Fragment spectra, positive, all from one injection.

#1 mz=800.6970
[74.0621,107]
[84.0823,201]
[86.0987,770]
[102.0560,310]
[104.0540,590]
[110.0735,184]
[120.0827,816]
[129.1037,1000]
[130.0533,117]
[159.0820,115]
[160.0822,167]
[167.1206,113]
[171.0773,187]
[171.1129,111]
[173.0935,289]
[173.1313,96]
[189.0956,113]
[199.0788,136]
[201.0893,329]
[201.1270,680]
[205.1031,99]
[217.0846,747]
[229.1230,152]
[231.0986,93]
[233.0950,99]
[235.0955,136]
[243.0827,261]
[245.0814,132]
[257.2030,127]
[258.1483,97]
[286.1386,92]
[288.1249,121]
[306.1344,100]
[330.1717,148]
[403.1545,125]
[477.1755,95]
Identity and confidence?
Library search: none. Formula: undetermined. Small ions: 173.1313 C13H17+. Retention 271 s.

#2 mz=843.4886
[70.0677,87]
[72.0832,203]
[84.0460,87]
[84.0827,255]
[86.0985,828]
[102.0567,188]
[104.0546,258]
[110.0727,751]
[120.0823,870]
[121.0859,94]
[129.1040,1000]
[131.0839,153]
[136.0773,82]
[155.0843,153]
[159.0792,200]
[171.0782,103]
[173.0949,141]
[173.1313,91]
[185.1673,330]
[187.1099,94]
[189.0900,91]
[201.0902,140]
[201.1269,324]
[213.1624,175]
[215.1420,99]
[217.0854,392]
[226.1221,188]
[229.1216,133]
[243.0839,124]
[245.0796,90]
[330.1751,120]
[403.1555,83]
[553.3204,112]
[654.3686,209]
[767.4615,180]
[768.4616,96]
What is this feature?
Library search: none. Formula: undetermined. Small ions: 173.1313 C13H17+, 155.0843 C12H11+, 131.0839 C10H11+. Retention 275 s.

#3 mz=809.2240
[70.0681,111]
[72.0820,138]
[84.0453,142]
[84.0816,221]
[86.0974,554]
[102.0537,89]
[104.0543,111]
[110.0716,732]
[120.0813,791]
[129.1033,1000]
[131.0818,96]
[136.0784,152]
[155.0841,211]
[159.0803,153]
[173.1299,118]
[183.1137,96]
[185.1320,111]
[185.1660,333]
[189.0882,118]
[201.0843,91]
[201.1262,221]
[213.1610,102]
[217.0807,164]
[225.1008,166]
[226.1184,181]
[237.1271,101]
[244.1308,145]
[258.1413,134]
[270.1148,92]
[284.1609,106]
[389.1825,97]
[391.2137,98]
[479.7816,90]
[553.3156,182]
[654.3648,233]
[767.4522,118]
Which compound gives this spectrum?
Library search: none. Formula: undetermined. Small ions: 155.0841 C12H11+, 102.0537 C4H8NO2+. Retention 276 s.

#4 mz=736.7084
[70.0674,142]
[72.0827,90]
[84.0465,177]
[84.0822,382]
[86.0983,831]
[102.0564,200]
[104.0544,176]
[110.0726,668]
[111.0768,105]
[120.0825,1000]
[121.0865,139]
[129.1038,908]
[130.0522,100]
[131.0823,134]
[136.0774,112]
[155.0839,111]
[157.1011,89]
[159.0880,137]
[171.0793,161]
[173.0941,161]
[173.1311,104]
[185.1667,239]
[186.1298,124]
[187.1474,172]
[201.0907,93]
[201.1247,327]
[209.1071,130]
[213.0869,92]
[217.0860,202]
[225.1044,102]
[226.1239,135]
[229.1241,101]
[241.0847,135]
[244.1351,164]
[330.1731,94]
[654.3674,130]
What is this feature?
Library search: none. Formula: undetermined. Small ions: 173.1311 C13H17+, 155.0839 C12H11+. Retention 275 s.

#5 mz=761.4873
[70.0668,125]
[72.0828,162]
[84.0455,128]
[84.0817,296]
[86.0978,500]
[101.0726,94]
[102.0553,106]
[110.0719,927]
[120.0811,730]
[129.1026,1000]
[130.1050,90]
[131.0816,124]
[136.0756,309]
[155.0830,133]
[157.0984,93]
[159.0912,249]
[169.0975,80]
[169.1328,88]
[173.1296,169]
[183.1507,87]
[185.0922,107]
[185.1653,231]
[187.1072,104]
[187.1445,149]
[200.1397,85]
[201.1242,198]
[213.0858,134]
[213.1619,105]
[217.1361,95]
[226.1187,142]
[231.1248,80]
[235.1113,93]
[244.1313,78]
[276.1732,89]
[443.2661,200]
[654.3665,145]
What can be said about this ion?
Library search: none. Formula: undetermined. Small ions: 169.1328 C9H17N2O+, 136.0756 C8H10NO+. Possible markers: 136.0756 (tyrosine immonium). Retention 277 s.

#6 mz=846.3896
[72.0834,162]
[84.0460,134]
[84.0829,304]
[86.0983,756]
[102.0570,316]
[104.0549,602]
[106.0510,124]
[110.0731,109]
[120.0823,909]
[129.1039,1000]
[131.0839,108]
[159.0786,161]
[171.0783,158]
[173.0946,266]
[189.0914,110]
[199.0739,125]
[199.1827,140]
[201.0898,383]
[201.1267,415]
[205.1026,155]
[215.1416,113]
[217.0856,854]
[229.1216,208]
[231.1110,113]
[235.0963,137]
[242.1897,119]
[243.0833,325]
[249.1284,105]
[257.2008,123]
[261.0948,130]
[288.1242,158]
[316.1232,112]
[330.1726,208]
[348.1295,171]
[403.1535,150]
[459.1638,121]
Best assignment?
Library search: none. Formula: undetermined. Small ions: 131.0839 C10H11+. Retention 272 s.

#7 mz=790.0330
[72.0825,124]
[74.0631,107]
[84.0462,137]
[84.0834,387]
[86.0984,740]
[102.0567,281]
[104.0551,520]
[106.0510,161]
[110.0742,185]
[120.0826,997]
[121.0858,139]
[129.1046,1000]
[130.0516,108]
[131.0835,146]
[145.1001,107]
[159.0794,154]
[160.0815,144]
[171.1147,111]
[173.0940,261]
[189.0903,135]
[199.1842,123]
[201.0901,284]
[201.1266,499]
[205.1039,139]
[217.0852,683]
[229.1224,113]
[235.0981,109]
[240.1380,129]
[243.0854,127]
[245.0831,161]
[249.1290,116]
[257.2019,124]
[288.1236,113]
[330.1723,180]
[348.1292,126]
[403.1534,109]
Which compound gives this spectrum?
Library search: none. Formula: undetermined. Small ions: 145.1001 C11H13+. Retention 273 s.

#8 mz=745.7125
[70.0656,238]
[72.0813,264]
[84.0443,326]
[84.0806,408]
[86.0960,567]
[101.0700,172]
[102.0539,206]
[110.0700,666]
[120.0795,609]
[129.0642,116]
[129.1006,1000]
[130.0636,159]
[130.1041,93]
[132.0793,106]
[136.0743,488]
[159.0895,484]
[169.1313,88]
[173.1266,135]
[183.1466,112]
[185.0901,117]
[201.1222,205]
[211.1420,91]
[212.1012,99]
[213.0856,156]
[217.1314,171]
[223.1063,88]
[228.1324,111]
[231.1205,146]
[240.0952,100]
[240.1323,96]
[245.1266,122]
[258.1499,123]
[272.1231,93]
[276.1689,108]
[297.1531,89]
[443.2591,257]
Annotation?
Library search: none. Formula: undetermined. Small ions: 132.0793 C9H10N+, 130.0636 C9H8N+, 129.0642 C5H9N2O2+, 110.0700 C5H8N3+, 102.0539 C4H8NO2+, 101.0700 C4H9N2O+, 86.0960 C5H12N+, 84.0806 C5H10N+, 84.0443 C4H6NO+. Possible markers: 130.0636 (indole methylene), 110.0700 (histidine immonium), 86.0960 (leucine or isoleucine immonium). Retention 277 s.

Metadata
Species: Rattus sp.
Mass spectrometer: maXis
Preparation in this study: C18 reversed-phase UHPLC with Bruker maXis Impact, positive polarity LC-MS/MS.
Run details: material: pelvic floor muscle; extract: dilution 1X
Dataset: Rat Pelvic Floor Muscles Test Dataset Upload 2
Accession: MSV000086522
